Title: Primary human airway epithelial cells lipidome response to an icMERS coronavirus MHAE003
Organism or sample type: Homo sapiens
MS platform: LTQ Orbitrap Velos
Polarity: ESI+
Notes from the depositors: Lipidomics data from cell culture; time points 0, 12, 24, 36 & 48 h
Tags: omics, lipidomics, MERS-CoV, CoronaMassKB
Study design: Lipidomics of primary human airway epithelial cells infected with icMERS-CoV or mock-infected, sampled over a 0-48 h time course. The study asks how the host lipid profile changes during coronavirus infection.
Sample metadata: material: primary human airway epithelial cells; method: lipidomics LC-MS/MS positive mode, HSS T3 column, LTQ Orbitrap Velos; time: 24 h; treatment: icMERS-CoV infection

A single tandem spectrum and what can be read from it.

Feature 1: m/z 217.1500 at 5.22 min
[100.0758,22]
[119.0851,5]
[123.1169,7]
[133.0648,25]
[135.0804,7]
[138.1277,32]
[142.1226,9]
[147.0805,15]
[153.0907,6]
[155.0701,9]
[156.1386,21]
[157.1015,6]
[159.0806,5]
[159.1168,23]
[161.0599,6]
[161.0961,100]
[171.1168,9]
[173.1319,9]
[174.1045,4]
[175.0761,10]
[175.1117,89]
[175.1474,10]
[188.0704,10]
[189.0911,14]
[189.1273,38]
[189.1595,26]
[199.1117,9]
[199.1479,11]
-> Small ions: 156.1386 C9H18NO+, 138.1277 C9H16N+. No formula scored well. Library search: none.
